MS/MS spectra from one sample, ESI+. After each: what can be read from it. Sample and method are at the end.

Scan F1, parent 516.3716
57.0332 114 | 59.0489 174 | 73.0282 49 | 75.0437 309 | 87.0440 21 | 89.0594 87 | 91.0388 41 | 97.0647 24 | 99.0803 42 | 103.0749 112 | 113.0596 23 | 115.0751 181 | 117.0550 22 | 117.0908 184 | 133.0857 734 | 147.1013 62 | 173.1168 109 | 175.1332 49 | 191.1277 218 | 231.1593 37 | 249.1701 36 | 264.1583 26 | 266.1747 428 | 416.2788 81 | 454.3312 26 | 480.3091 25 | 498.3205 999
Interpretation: Composition C24H54NO10+; not identified further. Retention 10.4 min.
Peak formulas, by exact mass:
- 57.0332 C3H5O+
- 59.0489 C3H7O+
- 73.0282 C3H5O2+
- 75.0437 C3H7O2+
- 89.0594 C4H9O2+
- 91.0388 C3H7O3+
- 99.0803 C6H11O+
- 103.0749 C5H11O2+
- 115.0751 C6H11O2+
- 117.0908 C6H13O2+
- 133.0857 C6H13O3+
- 147.1013 C7H15O3+
- 173.1168 C9H17O3+
- 175.1332 C9H19O3+
- 191.1277 C9H19O4+
- 266.1747 C15H24NO3+

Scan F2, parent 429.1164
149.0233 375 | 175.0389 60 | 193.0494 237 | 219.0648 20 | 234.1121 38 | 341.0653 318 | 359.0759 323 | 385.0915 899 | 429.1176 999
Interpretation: Ion C22H21O9+, likely [M+H]+ of C22H20O9; structure open. Retention 11.2 min.
Peak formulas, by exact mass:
- 149.0233 C8H5O3+
- 175.0389 C10H7O3+
- 193.0494 C10H9O4+
- 341.0653 C18H13O7+ (loss of C4H8O2)
- 359.0759 C18H15O8+ (loss of C4H6O)
- 385.0915 C20H17O8+ (loss of C2H4O)
- 429.1176 precursor
Candidates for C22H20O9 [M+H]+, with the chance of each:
- O=C1OCCOCCOC(=O)c2cccc(c2)C(=O)OCCOC(=O)c2cccc1c2, p=27%
- O=C1OCCOCCOC(=O)c2ccc(cc2)C(=O)OCCOC(=O)c2ccc1cc2, p=27%
- none of these, p=46%

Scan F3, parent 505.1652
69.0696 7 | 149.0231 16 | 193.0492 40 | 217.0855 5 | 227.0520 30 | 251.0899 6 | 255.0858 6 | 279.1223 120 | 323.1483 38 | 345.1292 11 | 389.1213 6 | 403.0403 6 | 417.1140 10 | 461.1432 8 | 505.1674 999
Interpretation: Ion C23H30NaO11+, likely [M+Na]+ of C23H30O11; structure open. Retention 11.9 min.
Peak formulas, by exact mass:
- 69.0696 C5H9+
- 149.0231 C8H5O3+
- 193.0492 C10H9O4+
- 217.0855 C13H13O3+
- 227.0520 C8H12NaO6+
- 251.0899 C13H15O5+
- 255.0858 C12H15O6+
- 279.1223 C15H19O5+
- 323.1483 C17H23O6+
- 345.1292 C17H22NaO6+
- 389.1213 C20H21O8+
- 417.1140 C19H22NaO9+ (loss of C4H8O2)
- 505.1674 precursor

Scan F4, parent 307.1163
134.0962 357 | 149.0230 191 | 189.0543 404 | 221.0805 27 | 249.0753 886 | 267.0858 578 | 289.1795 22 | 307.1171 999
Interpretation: Tentative composition C16H19O6+. Retention 12.4 min.
Peak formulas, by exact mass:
- 149.0230 C8H5O3+
- 189.0543 C11H9O3+
- 249.0753 C13H13O5+ (loss of C3H6O)
- 267.0858 C13H15O6+ (loss of C3H4)
- 307.1171 precursor

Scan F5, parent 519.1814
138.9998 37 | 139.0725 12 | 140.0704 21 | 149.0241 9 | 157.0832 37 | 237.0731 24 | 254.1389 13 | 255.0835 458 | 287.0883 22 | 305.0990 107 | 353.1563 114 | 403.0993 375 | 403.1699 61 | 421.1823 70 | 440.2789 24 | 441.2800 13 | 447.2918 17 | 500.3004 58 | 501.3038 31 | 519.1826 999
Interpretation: Ion C24H32NaO11+, likely [M+Na]+ of C24H32O11; structure open. Retention 13.0 min.
Peak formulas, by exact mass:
- 138.9998 C4H4NaO4+
- 157.0832 C6H14NaO3+
- 237.0731 C10H14NaO5+
- 255.0835 C10H16NaO6+
- 287.0883 C14H16NaO5+
- 305.0990 C14H18NaO6+
- 353.1563 C16H26NaO7+
- 403.0993 C18H20NaO9+
- 421.1823 C20H30NaO8+ (loss of C4H2O3)
- 519.1826 precursor

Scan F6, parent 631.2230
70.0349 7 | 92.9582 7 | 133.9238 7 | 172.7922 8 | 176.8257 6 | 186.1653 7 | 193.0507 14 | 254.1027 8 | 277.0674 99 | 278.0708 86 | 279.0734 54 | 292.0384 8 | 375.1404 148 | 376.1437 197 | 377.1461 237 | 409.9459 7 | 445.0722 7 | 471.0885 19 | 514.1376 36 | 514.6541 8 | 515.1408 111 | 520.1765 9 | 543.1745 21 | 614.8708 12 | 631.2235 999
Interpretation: Tentative composition C30H38NaO13+. What was isolated is the M+2 isotope of that ion. Retention 13.6 min.

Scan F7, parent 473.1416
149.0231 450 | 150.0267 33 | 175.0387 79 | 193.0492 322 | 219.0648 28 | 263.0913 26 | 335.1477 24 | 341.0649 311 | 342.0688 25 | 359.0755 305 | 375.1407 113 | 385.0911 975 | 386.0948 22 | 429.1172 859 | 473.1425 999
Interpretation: Tentatively O=C1OCCOCCOC(=O)c2cccc(c2)C(=O)OCCOCCOC(=O)c2cccc1c2 or a related isomer (C24H24O10, [M+H]+). Retention 14.1 min.
Peak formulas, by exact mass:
- 149.0231 C8H5O3+
- 175.0387 C10H7O3+
- 193.0492 C10H9O4+
- 341.0649 C18H13O7+
- 359.0755 C18H15O8+
- 385.0911 C20H17O8+ (loss of C4H8O2)
- 429.1172 C22H21O9+ (loss of C2H4O)
- 473.1425 precursor
Candidates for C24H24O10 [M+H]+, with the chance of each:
- O=C1OCCOCCOC(=O)c2ccc(cc2)C(=O)OCCOCCOC(=O)c2ccc1cc2, p=30%
- O=C1OCCOCCOC(=O)c2cccc(c2)C(=O)OCCOCCOC(=O)c2cccc1c2, p=10%
- O=C1OCCOCCOC(=O)c2ccccc2C(=O)OCCOCCOC(=O)c2ccccc21, p=5%
- none of these, p=55%

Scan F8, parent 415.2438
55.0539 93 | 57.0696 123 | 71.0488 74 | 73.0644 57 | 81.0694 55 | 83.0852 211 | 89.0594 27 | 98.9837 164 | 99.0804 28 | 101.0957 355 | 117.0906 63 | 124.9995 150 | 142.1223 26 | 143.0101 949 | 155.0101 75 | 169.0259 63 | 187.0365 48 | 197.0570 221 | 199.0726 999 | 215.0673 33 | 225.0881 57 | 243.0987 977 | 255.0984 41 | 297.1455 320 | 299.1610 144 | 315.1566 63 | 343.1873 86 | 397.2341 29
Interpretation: Ion C18H40O8P+, likely [M+H]+ of C18H39O8P; structure open. Retention 14.4 min.
Peak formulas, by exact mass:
- 55.0539 C4H7+
- 57.0696 C4H9+
- 71.0488 C4H7O+
- 73.0644 C4H9O+
- 81.0694 C6H9+
- 83.0852 C6H11+
- 98.9837 H4O4P+
- 101.0957 C6H13O+
- 117.0906 C6H13O2+
- 124.9995 C2H6O4P+
- 143.0101 C2H8O5P+
- 155.0101 C3H8O5P+
- 169.0259 C4H10O5P+
- 187.0365 C4H12O6P+
- 197.0570 C6H14O5P+
- 199.0726 C6H16O5P+
- 225.0881 C8H18O5P+
- 243.0987 C8H20O6P+
- 255.0984 C9H20O6P+
- 297.1455 C12H26O6P+
- 299.1610 C12H28O6P+
- 315.1566 C12H28O7P+
- 343.1873 C14H32O7P+ (loss of C4H8O)
Candidates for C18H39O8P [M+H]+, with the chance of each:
- bis(2-butoxyethyl) 2-(3-hydroxybutoxy)ethyl phosphate, CCCCOCCOP(=O)(OCCOCCCC)OCCOCCC(C)O, p=30%
- bis(2-butoxyethyl) 2-(2-hydroxybutoxy)ethyl phosphate, CCCCOCCOP(=O)(OCCOCCCC)OCCOCC(O)CC (in silico), p=6%
- bis(2-butoxyethyl) 2-(4-hydroxybutoxy)ethyl phosphate, CCCCOCCOP(=O)(OCCOCCCC)OCCOCCCCO, p=5%
- bis(2-butoxyethyl) 2-(1-hydroxybutoxy)ethyl phosphate, CCCCOCCOP(=O)(OCCOCCCC)OCCOC(O)CCC, p=5%
- none of these, p=54%

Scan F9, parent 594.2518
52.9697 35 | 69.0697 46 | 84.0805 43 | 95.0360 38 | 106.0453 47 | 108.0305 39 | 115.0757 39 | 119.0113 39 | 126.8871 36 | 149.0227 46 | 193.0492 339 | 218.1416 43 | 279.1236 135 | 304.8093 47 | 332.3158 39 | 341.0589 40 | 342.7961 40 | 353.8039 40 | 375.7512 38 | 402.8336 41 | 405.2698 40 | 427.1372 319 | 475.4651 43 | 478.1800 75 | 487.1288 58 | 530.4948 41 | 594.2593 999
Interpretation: By mass alone: 84.0805 C5H10N+, 69.0697 C5H9+. Retention 14.6 min.

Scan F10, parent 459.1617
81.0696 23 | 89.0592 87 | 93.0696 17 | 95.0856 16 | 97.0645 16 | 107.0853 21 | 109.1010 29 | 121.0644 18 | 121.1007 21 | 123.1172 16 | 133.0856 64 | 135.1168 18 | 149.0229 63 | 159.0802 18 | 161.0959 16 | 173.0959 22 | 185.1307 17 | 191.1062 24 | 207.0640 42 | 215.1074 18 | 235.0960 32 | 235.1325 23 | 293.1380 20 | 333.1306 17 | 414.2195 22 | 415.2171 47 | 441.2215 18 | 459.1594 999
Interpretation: By mass alone: 135.1168 C10H15+, 133.0856 C6H13O3+, 121.1007 C9H13+, 121.0644 C8H9O+, 109.1010 C8H13+, 107.0853 C8H11+, 97.0645 C6H9O+, 95.0856 C7H11+, 93.0696 C7H9+, 89.0592 C4H9O2+, 81.0696 C6H9+. Commonly read as 133.0856 (polyethylene glycol unit), 89.0592 (polyethylene glycol unit), though other structures fit. Formula candidates: C24H27O9+ (82% of fragment height). Retention 15.3 min.

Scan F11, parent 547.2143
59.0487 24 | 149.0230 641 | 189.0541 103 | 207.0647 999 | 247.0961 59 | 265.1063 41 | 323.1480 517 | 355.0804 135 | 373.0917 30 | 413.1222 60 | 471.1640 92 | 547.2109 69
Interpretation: Tentative composition C28H35O11+. Retention 15.8 min.
Peak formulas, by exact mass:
- 149.0230 C8H5O3+
- 189.0541 C11H9O3+
- 207.0647 C11H11O4+
- 247.0961 C14H15O4+
- 265.1063 C14H17O5+
- 323.1480 C17H23O6+
- 355.0804 C19H15O7+
- 413.1222 C22H21O8+
- 471.1640 C25H27O9+ (loss of C3H8O2)
- 547.2109 precursor

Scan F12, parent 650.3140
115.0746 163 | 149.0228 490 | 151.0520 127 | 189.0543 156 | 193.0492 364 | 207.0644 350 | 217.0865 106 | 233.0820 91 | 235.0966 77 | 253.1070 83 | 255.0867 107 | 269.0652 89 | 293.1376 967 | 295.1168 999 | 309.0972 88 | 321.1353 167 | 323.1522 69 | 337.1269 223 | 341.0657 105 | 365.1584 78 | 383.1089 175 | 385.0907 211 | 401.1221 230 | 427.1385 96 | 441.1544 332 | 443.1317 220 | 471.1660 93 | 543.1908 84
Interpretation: By mass alone: 115.0746 C6H11O2+. Retention 16.3 min.

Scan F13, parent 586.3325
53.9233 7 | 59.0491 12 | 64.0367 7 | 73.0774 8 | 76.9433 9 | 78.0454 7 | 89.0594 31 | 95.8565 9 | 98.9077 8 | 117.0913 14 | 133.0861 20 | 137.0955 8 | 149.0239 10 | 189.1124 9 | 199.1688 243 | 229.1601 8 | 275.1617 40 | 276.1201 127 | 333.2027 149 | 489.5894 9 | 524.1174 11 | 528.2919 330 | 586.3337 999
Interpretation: Ion C31H49NNaO8+, likely [M+Na]+ of C31H49NO8; structure open. Retention 17.6 min.
Peak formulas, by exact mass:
- 117.0913 C6H13O2+
- 199.1688 C12H23O2+
- 275.1617 C15H24NaO3+
- 276.1201 C13H19NNaO4+
- 333.2027 C18H30NaO4+
- 528.2919 C28H43NNaO7+ (loss of C3H6O)
- 586.3337 precursor

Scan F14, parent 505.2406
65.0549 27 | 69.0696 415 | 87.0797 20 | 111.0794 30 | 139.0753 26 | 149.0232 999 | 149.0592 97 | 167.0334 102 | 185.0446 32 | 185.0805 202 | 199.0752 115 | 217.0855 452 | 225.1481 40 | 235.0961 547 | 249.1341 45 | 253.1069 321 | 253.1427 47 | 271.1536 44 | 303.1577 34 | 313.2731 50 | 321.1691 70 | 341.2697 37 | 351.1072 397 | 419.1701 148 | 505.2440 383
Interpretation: Tentative composition C27H37O9+. Retention 17.7 min.
Peak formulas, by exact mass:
- 69.0696 C5H9+
- 149.0232 C8H5O3+
- 149.0592 C9H9O2+
- 167.0334 C8H7O4+
- 185.0805 C9H13O4+
- 199.0752 C13H11O2+
- 217.0855 C13H13O3+
- 235.0961 C13H15O4+
- 253.1069 C13H17O5+
- 253.1427 C14H21O4+
- 271.1536 C14H23O5+
- 321.1691 C18H25O5+
- 351.1072 C17H19O8+
- 419.1701 C22H27O8+ (loss of C5H10O)
- 505.2440 precursor

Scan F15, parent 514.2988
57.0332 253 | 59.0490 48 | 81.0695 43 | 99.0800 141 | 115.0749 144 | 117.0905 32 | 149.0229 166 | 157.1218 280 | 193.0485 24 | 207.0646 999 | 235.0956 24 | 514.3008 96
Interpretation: Formula candidates: C26H44NO9+ (84% of fragment height). If C26H44NO9+: fragment formulas: 207.0646 C11H11O4+, 157.1218 C9H17O2+, 149.0229 C8H5O3+, 115.0749 C6H11O2+, 99.0800 C6H11O+, 81.0695 C6H9+, 59.0490 C3H7O+, 57.0332 C3H5O+. Retention 17.8 min.

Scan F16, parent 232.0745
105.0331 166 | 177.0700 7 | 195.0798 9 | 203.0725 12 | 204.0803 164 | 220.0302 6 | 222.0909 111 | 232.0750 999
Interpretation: [M+H-H2O]+ of C16H11NO2, probably 2-Cyano-3,3-diphenylacrylic acid, N#CC(C(=O)O)=C(c1ccccc1)c1ccccc1. Likely class: Benzene and substituted derivatives. Retention 18.0 min.
Peak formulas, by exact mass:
- 105.0331 C7H5O+
- 204.0803 C15H10N+ (loss of CO)
- 232.0750 precursor
Candidates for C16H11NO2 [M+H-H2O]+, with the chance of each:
- 2-Cyano-3,3-diphenylacrylic acid, N#CC(C(=O)O)=C(c1ccccc1)c1ccccc1, p=80%
- none of these, p=20%

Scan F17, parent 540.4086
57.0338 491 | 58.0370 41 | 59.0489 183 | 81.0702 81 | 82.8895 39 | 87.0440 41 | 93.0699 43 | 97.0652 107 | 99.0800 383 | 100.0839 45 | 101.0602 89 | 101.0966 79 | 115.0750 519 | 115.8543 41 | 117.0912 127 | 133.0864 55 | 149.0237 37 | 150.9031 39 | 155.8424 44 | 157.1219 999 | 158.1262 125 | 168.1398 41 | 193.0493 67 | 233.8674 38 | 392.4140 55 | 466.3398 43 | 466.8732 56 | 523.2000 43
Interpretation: Ion C27H58NO9+, likely [M+NH4]+ of C27H54O9; structure open. Likely class: Organooxygen compounds. Retention 18.0 min.
Peak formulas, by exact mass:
- 57.0338 C3H5O+
- 59.0489 C3H7O+
- 81.0702 C6H9+
- 87.0440 C4H7O2+
- 93.0699 C7H9+
- 97.0652 C6H9O+
- 99.0800 C6H11O+
- 101.0602 C5H9O2+
- 101.0966 C6H13O+
- 115.0750 C6H11O2+
- 117.0912 C6H13O2+
- 133.0864 C6H13O3+
- 157.1219 C9H17O2+
- 193.0493 C10H9O4+
Candidates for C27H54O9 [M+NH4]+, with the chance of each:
- C=CCOCC(C)OCC(C)OCC(C)OCC(C)OCC(C)OCC(C)OCC(C)OCC(C)O (in silico), p=19%
- C=CCOC(C)COC(C)COC(C)COC(C)COC(C)COC(C)COC(C)COC(C)CO (in silico), p=3%
- none of these, p=78%

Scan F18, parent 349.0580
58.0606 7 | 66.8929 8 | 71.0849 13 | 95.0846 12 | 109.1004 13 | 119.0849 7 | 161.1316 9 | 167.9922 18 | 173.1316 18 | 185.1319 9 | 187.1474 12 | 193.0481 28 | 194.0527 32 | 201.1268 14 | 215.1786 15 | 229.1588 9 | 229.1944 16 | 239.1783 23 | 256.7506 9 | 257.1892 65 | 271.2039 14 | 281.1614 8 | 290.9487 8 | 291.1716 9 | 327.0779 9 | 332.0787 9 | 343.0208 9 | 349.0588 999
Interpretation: By mass alone: 119.0849 C9H11+, 109.1004 C8H13+, 71.0849 C5H11+. Retention 18.0 min.

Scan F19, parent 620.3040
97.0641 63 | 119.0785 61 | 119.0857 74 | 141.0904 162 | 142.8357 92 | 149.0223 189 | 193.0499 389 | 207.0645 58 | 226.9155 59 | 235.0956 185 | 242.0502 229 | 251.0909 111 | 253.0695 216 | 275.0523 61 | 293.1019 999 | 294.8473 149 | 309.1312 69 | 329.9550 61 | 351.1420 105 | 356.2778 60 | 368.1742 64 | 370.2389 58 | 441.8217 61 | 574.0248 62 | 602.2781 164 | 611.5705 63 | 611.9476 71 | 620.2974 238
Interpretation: Tentative composition C32H46NO11+. Retention 18.2 min.
Peak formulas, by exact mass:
- 97.0641 C6H9O+
- 119.0857 C9H11+
- 141.0904 C8H13O2+
- 149.0223 C8H5O3+
- 193.0499 C10H9O4+
- 207.0645 C11H11O4+
- 235.0956 C13H15O4+
- 242.0502 C6H12NO9+
- 251.0909 C13H15O5+
- 253.0695 C12H13O6+
- 293.1019 C15H17O6+
- 351.1420 C18H23O7+
- 356.2778 C20H38NO4+

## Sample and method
Source given for the study: environmental samples
Acquired on: LTQ Orbitrap Elite
Extract: solid phase extraction, PPL 200 mg
Material: bulk seawater dissolved organic matter
Project: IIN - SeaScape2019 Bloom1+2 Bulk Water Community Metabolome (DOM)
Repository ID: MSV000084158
